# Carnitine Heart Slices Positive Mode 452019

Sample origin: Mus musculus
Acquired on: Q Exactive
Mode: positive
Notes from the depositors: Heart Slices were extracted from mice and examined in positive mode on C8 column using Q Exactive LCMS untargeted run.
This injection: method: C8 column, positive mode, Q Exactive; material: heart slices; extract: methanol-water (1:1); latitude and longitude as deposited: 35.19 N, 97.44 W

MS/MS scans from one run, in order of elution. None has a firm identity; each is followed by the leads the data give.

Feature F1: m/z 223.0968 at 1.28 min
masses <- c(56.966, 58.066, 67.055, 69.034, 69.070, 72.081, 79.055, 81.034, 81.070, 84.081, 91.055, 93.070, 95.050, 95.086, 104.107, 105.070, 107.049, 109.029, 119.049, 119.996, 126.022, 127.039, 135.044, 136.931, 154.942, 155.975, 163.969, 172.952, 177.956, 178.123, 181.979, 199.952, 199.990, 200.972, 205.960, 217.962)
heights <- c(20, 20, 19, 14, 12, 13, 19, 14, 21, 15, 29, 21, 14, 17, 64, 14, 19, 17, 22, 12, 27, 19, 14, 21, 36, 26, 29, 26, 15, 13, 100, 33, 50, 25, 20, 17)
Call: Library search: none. Formula: undetermined. Losses from the precursor: C5H8O4 to 91.055. By mass alone: 105.070 C8H9+, 104.107 C5H14NO+, 95.086 C7H11+, 95.050 C6H7O+, 93.070 C7H9+, 91.055 C7H7+, 84.081 C5H10N+, 81.070 C6H9+, 81.034 C5H5O+, 79.055 C6H7+, 72.081 C4H10N+, 69.070 C5H9+, 69.034 C4H5O+, 67.055 C5H7+, 58.066 C3H8N+.

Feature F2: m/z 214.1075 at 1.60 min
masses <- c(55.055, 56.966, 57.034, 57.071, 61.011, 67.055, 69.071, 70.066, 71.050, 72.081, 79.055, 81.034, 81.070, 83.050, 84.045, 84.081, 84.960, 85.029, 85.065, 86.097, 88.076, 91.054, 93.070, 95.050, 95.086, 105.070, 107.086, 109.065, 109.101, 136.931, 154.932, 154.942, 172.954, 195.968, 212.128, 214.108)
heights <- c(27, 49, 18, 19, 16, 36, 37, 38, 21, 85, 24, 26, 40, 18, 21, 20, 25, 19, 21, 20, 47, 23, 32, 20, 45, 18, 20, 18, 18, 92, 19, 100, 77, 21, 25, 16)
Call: The ion is C10H16NO4+. Confidence 0.91.
Fragment ions: m/z 55.055 C4H7+; m/z 57.034 C3H5O+; m/z 57.071 C4H9+; m/z 67.055 C5H7+; m/z 69.071 C5H9+; m/z 71.050 C4H7O+; m/z 79.055 C6H7+; m/z 81.034 C5H5O+; m/z 81.070 C6H9+; m/z 83.050 C5H7O+; m/z 85.029 C4H5O2+; m/z 85.065 C5H9O+; m/z 91.054 C7H7+; m/z 93.070 C7H9+; m/z 95.050 C6H7O+; m/z 95.086 C7H11+; m/z 105.070 C8H9+; m/z 107.086 C8H11+; m/z 109.065 C7H9O+; m/z 109.101 C8H13+; m/z 214.108 C10H16NO4+ (precursor)

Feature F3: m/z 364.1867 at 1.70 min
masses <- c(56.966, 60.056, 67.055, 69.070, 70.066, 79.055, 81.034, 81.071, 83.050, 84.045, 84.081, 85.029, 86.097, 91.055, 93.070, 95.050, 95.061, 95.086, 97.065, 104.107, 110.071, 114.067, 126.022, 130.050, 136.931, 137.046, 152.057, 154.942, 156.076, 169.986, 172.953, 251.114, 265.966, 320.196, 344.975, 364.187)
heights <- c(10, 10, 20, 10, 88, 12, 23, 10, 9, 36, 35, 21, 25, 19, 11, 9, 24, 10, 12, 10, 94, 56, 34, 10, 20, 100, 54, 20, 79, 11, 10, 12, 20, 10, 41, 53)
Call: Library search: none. Ranked ion formulas (unconfirmed): C18H26N3O5+, score 0.14. By mass alone: 156.076 C6H10N3O2+, 130.050 C5H8NO3+, 110.071 C5H8N3+, 104.107 C5H14NO+, 97.065 C6H9O+, 95.086 C7H11+, 95.061 C5H7N2+, 95.050 C6H7O+, 93.070 C7H9+, 91.055 C7H7+, 86.097 C5H12N+, 85.029 C4H5O2+, 84.081 C5H10N+, 84.045 C4H6NO+, 83.050 C5H7O+, 81.071 C6H9+, 81.034 C5H5O+, 79.055 C6H7+, 70.066 C4H8N+, 69.070 C5H9+, 67.055 C5H7+.

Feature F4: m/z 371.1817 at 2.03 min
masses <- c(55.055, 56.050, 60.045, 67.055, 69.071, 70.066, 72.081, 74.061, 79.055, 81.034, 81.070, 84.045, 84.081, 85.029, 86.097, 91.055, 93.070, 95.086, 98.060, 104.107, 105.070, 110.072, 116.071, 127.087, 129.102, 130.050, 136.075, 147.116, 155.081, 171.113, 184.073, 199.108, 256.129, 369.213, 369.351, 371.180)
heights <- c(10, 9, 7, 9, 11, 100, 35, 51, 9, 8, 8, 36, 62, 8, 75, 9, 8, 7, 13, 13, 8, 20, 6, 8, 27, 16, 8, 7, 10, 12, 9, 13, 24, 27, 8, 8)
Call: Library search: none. Ranked ion formulas (unconfirmed): C17H27N2O7+, score 0.16. By mass alone: 147.116 C11H15+, 130.050 C5H8NO3+, 116.071 C5H10NO2+, 105.070 C8H9+, 104.107 C5H14NO+, 98.060 C5H8NO+, 95.086 C7H11+, 93.070 C7H9+, 91.055 C7H7+, 86.097 C5H12N+, 85.029 C4H5O2+, 84.081 C5H10N+, 84.045 C4H6NO+, 81.070 C6H9+, 81.034 C5H5O+, 79.055 C6H7+, 74.061 C3H8NO+, 72.081 C4H10N+, 70.066 C4H8N+, 69.071 C5H9+, 67.055 C5H7+, 60.045 C2H6NO+, 56.050 C3H6N+, 55.055 C4H7+.

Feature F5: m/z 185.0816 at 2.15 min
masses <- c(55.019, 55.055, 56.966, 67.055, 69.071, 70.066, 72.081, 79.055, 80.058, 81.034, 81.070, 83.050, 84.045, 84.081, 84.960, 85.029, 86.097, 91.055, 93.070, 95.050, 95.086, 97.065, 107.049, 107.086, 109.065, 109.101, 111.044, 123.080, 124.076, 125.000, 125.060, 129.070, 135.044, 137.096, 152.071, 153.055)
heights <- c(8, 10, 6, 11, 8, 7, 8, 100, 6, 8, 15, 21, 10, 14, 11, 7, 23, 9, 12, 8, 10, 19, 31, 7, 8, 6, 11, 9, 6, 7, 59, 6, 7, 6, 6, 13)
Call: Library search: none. Formula: undetermined. By mass alone: 109.101 C8H13+, 107.086 C8H11+, 97.065 C6H9O+, 95.086 C7H11+, 95.050 C6H7O+, 93.070 C7H9+, 91.055 C7H7+, 85.029 C4H5O2+, 83.050 C5H7O+, 81.070 C6H9+, 81.034 C5H5O+, 79.055 C6H7+, 69.071 C5H9+, 67.055 C5H7+, 55.055 C4H7+, 55.019 C3H3O+.

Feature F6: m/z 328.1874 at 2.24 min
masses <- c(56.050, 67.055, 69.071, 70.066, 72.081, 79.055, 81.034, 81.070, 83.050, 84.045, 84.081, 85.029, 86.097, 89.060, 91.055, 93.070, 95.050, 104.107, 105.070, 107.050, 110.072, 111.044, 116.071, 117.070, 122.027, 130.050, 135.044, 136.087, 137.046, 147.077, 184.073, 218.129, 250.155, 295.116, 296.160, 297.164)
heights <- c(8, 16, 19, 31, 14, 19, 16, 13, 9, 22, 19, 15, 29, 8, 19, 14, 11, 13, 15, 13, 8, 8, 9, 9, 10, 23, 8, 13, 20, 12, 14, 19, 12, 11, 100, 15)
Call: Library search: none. Formula: undetermined. By mass alone: 147.077 C5H11N2O3+, 136.087 C7H10N3+, 130.050 C5H8NO3+, 117.070 C9H9+, 116.071 C5H10NO2+, 107.050 C7H7O+, 105.070 C8H9+, 104.107 C5H14NO+, 95.050 C6H7O+, 93.070 C7H9+, 91.055 C7H7+, 89.060 C4H9O2+, 86.097 C5H12N+, 85.029 C4H5O2+, 84.081 C5H10N+, 84.045 C4H6NO+, 83.050 C5H7O+, 81.070 C6H9+, 81.034 C5H5O+, 79.055 C6H7+, 72.081 C4H10N+, 70.066 C4H8N+, 69.071 C5H9+, 67.055 C5H7+, 56.050 C3H6N+.

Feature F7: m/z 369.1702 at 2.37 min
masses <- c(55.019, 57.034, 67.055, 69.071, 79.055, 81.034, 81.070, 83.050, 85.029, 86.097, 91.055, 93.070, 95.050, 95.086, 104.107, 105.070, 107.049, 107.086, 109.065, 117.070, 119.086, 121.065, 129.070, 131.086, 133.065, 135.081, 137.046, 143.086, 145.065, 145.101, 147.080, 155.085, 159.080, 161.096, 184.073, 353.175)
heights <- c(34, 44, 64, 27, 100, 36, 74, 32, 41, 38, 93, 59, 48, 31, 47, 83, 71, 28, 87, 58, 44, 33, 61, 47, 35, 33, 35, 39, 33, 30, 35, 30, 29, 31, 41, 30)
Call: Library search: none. Formula: undetermined. By mass alone: 155.085 C12H11+, 145.101 C11H13+, 143.086 C11H11+, 131.086 C10H11+, 129.070 C10H9+, 119.086 C9H11+, 117.070 C9H9+, 107.086 C8H11+, 105.070 C8H9+, 104.107 C5H14NO+, 95.086 C7H11+, 95.050 C6H7O+, 93.070 C7H9+, 91.055 C7H7+, 86.097 C5H12N+, 85.029 C4H5O2+, 83.050 C5H7O+, 81.070 C6H9+, 81.034 C5H5O+, 79.055 C6H7+, 69.071 C5H9+, 67.055 C5H7+, 57.034 C3H5O+, 55.019 C3H3O+.

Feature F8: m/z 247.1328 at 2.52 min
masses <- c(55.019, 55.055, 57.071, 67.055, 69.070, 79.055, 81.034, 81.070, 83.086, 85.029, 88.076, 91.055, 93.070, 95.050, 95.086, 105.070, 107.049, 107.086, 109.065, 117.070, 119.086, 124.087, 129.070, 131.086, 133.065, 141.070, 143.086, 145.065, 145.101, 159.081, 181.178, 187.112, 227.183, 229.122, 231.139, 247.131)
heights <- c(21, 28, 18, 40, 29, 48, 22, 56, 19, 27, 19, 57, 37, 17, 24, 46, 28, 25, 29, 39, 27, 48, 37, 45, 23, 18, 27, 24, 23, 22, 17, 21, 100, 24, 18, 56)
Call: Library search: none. Formula: undetermined. Losses from the precursor: H2O to 229.122, C2H4O2 to 187.112. By mass alone: 145.101 C11H13+, 143.086 C11H11+, 141.070 C11H9+, 131.086 C10H11+, 129.070 C10H9+, 124.087 C6H10N3+, 119.086 C9H11+, 117.070 C9H9+, 107.086 C8H11+, 105.070 C8H9+, 95.086 C7H11+, 93.070 C7H9+, 91.055 C7H7+, 88.076 C4H10NO+, 85.029 C4H5O2+, 83.086 C6H11+, 81.070 C6H9+, 81.034 C5H5O+, 79.055 C6H7+, 69.070 C5H9+, 67.055 C5H7+, 57.071 C4H9+, 55.055 C4H7+, 55.019 C3H3O+.

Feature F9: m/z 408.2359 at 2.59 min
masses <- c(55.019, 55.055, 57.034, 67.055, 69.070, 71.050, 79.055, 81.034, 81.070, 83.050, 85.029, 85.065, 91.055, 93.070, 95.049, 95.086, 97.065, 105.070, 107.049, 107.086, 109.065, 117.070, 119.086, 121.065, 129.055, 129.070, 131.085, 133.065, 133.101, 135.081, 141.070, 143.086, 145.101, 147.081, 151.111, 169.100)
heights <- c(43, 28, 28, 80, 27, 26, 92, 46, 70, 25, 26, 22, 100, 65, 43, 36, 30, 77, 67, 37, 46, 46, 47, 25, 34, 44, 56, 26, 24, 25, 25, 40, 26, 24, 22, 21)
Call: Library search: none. Ranked ion formulas (unconfirmed): C22H34NO6+, score 0.40. By mass alone: 145.101 C11H13+, 143.086 C11H11+, 141.070 C11H9+, 133.101 C10H13+, 131.085 C10H11+, 129.070 C10H9+, 119.086 C9H11+, 117.070 C9H9+, 107.086 C8H11+, 105.070 C8H9+, 95.086 C7H11+, 93.070 C7H9+, 91.055 C7H7+, 85.065 C5H9O+, 85.029 C4H5O2+, 83.050 C5H7O+, 81.070 C6H9+, 81.034 C5H5O+, 79.055 C6H7+, 71.050 C4H7O+, 69.070 C5H9+, 67.055 C5H7+, 57.034 C3H5O+, 55.055 C4H7+, 55.019 C3H3O+.

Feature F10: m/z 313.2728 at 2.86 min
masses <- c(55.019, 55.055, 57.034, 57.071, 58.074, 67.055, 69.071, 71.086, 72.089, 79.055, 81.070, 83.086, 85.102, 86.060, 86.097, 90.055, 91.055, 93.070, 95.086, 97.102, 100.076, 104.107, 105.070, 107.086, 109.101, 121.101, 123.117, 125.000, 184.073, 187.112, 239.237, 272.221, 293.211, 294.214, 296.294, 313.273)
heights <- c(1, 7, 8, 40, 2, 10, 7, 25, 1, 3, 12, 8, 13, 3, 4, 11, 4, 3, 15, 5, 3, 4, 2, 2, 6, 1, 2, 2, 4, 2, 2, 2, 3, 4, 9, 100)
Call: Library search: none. Formula: undetermined. By mass alone: 123.117 C9H15+, 109.101 C8H13+, 104.107 C5H14NO+, 97.102 C7H13+, 95.086 C7H11+, 93.070 C7H9+, 91.055 C7H7+, 90.055 C3H8NO2+, 86.097 C5H12N+, 86.060 C4H8NO+, 85.102 C6H13+, 83.086 C6H11+, 81.070 C6H9+, 79.055 C6H7+, 71.086 C5H11+, 69.071 C5H9+, 67.055 C5H7+, 57.071 C4H9+, 57.034 C3H5O+, 55.055 C4H7+.

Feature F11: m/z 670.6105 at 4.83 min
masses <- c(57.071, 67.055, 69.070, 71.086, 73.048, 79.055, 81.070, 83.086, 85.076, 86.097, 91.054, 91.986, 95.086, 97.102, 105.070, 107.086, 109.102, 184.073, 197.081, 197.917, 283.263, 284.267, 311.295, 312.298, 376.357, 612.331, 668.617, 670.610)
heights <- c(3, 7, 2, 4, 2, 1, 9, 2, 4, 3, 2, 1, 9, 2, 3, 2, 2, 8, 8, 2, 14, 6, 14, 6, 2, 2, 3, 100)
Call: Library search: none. Ranked ion formulas (unconfirmed): C44H80NO3+, score 0.24. By mass alone: 109.102 C8H13+, 107.086 C8H11+, 105.070 C8H9+, 97.102 C7H13+, 95.086 C7H11+, 91.054 C7H7+, 86.097 C5H12N+, 85.076 C4H9N2+, 83.086 C6H11+, 81.070 C6H9+, 79.055 C6H7+, 71.086 C5H11+, 69.070 C5H9+, 67.055 C5H7+, 57.071 C4H9+.

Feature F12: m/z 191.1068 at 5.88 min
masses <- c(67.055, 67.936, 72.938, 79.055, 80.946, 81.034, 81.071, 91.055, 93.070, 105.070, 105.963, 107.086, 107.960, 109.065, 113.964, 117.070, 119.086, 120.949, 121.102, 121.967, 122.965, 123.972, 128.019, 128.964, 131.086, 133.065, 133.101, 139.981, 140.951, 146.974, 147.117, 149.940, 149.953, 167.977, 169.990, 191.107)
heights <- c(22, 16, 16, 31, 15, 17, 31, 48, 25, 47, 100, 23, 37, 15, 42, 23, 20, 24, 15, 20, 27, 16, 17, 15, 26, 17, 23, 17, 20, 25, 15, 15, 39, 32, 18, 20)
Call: Best ion formula, uncertain: C12H15O2+. Much of the strong signal is not assigned to this ion.

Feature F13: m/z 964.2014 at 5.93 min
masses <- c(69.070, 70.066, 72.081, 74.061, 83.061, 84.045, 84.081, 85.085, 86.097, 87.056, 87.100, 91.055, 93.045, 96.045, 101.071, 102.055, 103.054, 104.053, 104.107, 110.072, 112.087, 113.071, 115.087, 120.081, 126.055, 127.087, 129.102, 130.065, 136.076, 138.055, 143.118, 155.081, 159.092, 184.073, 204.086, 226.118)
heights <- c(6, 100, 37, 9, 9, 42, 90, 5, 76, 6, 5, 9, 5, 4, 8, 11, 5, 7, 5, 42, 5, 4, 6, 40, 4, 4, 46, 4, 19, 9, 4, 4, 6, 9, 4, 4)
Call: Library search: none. Formula: undetermined. By mass alone: 159.092 C10H11N2+, 120.081 C8H10N+, 115.087 C5H11N2O+, 110.072 C5H8N3+, 102.055 C4H8NO2+, 101.071 C4H9N2O+, 93.045 C5H5N2+, 91.055 C7H7+, 87.056 C3H7N2O+, 86.097 C5H12N+, 84.081 C5H10N+, 84.045 C4H6NO+, 83.061 C4H7N2+, 74.061 C3H8NO+, 72.081 C4H10N+, 70.066 C4H8N+, 69.070 C5H9+.

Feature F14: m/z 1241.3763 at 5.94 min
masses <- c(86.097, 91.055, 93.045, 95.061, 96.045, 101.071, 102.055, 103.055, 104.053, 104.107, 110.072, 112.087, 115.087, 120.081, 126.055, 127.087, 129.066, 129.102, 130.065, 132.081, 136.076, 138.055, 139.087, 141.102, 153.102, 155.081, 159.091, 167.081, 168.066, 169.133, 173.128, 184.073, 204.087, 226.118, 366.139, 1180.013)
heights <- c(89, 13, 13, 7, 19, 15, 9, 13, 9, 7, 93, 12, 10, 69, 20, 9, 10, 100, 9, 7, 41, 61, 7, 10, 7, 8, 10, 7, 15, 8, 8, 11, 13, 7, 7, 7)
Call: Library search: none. Formula: undetermined. By mass alone: 159.091 C10H11N2+, 132.081 C9H10N+, 130.065 C9H8N+, 129.066 C5H9N2O2+, 120.081 C8H10N+, 115.087 C5H11N2O+, 112.087 C5H10N3+, 104.107 C5H14NO+, 103.055 C8H7+, 102.055 C4H8NO2+, 101.071 C4H9N2O+, 96.045 C5H6NO+, 95.061 C5H7N2+, 93.045 C5H5N2+, 91.055 C7H7+, 86.097 C5H12N+.

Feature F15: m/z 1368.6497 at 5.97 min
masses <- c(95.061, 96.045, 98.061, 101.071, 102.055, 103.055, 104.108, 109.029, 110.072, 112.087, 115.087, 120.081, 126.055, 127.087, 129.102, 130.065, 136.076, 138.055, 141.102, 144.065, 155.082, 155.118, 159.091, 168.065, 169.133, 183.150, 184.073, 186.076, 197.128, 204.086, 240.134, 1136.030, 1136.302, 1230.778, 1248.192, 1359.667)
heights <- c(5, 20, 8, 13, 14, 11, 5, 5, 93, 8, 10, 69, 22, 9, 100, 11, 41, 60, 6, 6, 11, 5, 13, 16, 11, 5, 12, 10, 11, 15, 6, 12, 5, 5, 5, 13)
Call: Best ion formula, uncertain: C71H90N11O17+. Confidence 0.52.
Fragment ions: m/z 95.061 C5H7N2+; m/z 96.045 C5H6NO+; m/z 98.061 C5H8NO+; m/z 101.071 C4H9N2O+; m/z 102.055 C4H8NO2+; m/z 103.055 C8H7+; m/z 104.108 C5H14NO+; m/z 109.029 C6H5O2+; m/z 110.072 C5H8N3+; m/z 112.087 C5H10N3+; m/z 115.087 C5H11N2O+; m/z 120.081 C8H10N+; m/z 126.055 C6H8NO2+; m/z 127.087 C6H11N2O+; m/z 129.102 C6H13N2O+; m/z 130.065 C9H8N+; m/z 136.076 C8H10NO+; m/z 138.055 C7H8NO2+; m/z 141.102 C7H13N2O+; m/z 144.065 C6H10NO3+; m/z 155.082 C7H11N2O2+; m/z 155.118 C8H15N2O+; m/z 159.091 C10H11N2+; m/z 168.065 C8H10NO3+; m/z 169.133 C9H17N2O+; m/z 183.150 C10H19N2O+; m/z 184.073 C9H12O4+•; m/z 186.076 C8H12NO4+; m/z 197.128 C10H17N2O2+; m/z 204.086 C8H14NO5+

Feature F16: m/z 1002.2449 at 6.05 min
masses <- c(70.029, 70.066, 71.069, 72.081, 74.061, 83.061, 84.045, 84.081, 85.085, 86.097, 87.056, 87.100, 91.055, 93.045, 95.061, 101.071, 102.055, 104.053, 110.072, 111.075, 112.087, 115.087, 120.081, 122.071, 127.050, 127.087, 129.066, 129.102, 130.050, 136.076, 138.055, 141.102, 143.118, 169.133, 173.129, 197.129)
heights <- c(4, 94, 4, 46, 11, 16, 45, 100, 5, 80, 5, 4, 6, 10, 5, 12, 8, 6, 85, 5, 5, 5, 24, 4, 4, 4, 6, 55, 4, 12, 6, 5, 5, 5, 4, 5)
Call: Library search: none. Formula: undetermined. By mass alone: 129.066 C5H9N2O2+, 120.081 C8H10N+, 115.087 C5H11N2O+, 102.055 C4H8NO2+, 101.071 C4H9N2O+, 93.045 C5H5N2+, 91.055 C7H7+, 87.056 C3H7N2O+, 86.097 C5H12N+, 84.081 C5H10N+, 84.045 C4H6NO+, 83.061 C4H7N2+, 74.061 C3H8NO+, 72.081 C4H10N+, 70.066 C4H8N+.
